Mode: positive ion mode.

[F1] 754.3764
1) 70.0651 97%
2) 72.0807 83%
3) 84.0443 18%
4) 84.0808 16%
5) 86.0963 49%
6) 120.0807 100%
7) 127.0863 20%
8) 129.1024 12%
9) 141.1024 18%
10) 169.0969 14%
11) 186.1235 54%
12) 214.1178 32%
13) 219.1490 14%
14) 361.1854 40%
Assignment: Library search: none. No confident formula. Fragments with one fitting formula: 169.0969 C8H13N2O2+, 141.1024 C7H13N2O+, 129.1024 C6H13N2O+, 127.0863 C6H11N2O+, 120.0807 C8H10N+, 86.0963 C5H12N+, 84.0808 C5H10N+, 84.0443 C4H6NO+, 72.0807 C4H10N+, 70.0651 C4H8N+. Possible markers: 120.0807 (phenylalanine immonium), 86.0963 (leucine or isoleucine immonium), 84.0808 (lysine or pipecolate immonium). Eluted at 281 s.

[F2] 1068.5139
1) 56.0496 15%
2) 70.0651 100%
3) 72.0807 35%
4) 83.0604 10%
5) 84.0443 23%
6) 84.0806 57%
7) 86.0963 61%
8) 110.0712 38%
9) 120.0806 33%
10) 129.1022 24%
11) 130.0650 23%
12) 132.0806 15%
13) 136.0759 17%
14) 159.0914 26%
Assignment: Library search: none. No confident formula. Fragments with one fitting formula: 159.0914 C10H11N2+, 136.0759 C8H10NO+, 132.0806 C9H10N+, 130.0650 C9H8N+, 129.1022 C6H13N2O+, 120.0806 C8H10N+, 110.0712 C5H8N3+, 86.0963 C5H12N+, 84.0806 C5H10N+, 84.0443 C4H6NO+, 83.0604 C4H7N2+, 72.0807 C4H10N+, 70.0651 C4H8N+, 56.0496 C3H6N+. Possible markers: 159.0914 (tryptophan immonium), 136.0759 (tyrosine immonium), 130.0650 (indole methylene). Eluted at 288 s.

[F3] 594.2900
1) 70.0651 23% (C4H8N+)
2) 84.0443 6% (C4H6NO+)
3) 84.0808 6% (C5H10N+)
4) 86.0963 100% (C5H12N+)
5) 120.0806 36% (C8H10N+)
6) 130.0650 18% (C9H8N+)
7) 132.0807 10% (C9H10N+)
8) 144.0808 12% (C10H10N+)
9) 159.0914 34% (C10H11N2+)
10) 187.0865 7% (C11H11N2O+)
11) 187.1440 7% (C9H19N2O2+)
12) 255.1486 8% (C16H19N2O+)
13) 272.1757 17% (C16H22N3O+)
14) 277.1178 8% (C14H17N2O4+)
Assignment: Best ion formula, uncertain: C29H41N5NaO7+. Another ion of the same compound would help confirm this. Confidence 0.77. Eluted at 282 s.

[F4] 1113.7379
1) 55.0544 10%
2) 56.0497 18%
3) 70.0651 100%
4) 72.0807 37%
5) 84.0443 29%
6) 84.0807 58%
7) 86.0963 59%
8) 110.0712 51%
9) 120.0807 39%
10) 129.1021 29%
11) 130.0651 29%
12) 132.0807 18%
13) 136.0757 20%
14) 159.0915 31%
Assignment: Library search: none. No confident formula. Fragments with one fitting formula: 159.0915 C10H11N2+, 136.0757 C8H10NO+, 132.0807 C9H10N+, 130.0651 C9H8N+, 129.1021 C6H13N2O+, 120.0807 C8H10N+, 110.0712 C5H8N3+, 86.0963 C5H12N+, 84.0807 C5H10N+, 84.0443 C4H6NO+, 72.0807 C4H10N+, 70.0651 C4H8N+, 56.0497 C3H6N+, 55.0544 C4H7+. Possible markers: 159.0915 (tryptophan immonium), 136.0757 (tyrosine immonium), 130.0651 (indole methylene). Eluted at 288 s.

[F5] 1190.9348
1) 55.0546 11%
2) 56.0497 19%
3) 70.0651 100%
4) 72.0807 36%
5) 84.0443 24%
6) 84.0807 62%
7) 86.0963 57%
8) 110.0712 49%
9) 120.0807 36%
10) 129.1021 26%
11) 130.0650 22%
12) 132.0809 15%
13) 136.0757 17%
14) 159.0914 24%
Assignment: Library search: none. No confident formula. Fragments with one fitting formula: 159.0914 C10H11N2+, 136.0757 C8H10NO+, 132.0809 C9H10N+, 130.0650 C9H8N+, 129.1021 C6H13N2O+, 120.0807 C8H10N+, 110.0712 C5H8N3+, 86.0963 C5H12N+, 84.0807 C5H10N+, 84.0443 C4H6NO+, 72.0807 C4H10N+, 70.0651 C4H8N+, 56.0497 C3H6N+, 55.0546 C4H7+. Possible markers: 159.0914 (tryptophan immonium), 136.0757 (tyrosine immonium), 130.0650 (indole methylene). Eluted at 287 s.

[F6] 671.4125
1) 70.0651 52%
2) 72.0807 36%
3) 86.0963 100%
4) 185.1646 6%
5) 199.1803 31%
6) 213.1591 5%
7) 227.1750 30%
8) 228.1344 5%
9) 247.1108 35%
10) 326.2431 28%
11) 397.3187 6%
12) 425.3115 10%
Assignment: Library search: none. No confident formula. Fragments with one fitting formula: 86.0963 C5H12N+, 72.0807 C4H10N+, 70.0651 C4H8N+. Possible markers: 86.0963 (leucine or isoleucine immonium), 70.0651 (proline immonium). Eluted at 288 s.

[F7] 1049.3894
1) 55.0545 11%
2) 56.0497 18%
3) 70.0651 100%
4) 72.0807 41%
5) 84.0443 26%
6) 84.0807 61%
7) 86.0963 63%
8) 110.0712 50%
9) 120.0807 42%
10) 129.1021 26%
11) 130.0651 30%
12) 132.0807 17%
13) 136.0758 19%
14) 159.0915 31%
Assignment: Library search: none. No confident formula. Fragments with one fitting formula: 159.0915 C10H11N2+, 136.0758 C8H10NO+, 132.0807 C9H10N+, 130.0651 C9H8N+, 129.1021 C6H13N2O+, 120.0807 C8H10N+, 110.0712 C5H8N3+, 86.0963 C5H12N+, 84.0807 C5H10N+, 84.0443 C4H6NO+, 72.0807 C4H10N+, 70.0651 C4H8N+, 56.0497 C3H6N+, 55.0545 C4H7+. Possible markers: 159.0915 (tryptophan immonium), 136.0758 (tyrosine immonium), 130.0651 (indole methylene). Eluted at 288 s.

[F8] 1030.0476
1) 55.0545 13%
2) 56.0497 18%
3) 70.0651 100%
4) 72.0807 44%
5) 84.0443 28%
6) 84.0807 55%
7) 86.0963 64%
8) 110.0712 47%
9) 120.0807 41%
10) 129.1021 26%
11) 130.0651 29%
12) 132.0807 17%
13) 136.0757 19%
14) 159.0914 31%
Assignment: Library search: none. No confident formula. Fragments with one fitting formula: 159.0914 C10H11N2+, 136.0757 C8H10NO+, 132.0807 C9H10N+, 130.0651 C9H8N+, 129.1021 C6H13N2O+, 120.0807 C8H10N+, 110.0712 C5H8N3+, 86.0963 C5H12N+, 84.0807 C5H10N+, 84.0443 C4H6NO+, 72.0807 C4H10N+, 70.0651 C4H8N+, 56.0497 C3H6N+, 55.0545 C4H7+. Possible markers: 159.0914 (tryptophan immonium), 136.0757 (tyrosine immonium), 130.0651 (indole methylene). Eluted at 287 s.

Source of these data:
Sample origin: Mus musculus
MS platform: Q Exactive
Study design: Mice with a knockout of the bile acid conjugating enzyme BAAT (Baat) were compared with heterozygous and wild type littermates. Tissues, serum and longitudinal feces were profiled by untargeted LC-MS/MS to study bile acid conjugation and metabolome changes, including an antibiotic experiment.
Sample metadata: extract: 70% methanol; genotype: wild type; material: duodenum
Project: BAAT knockout mouse metabolome
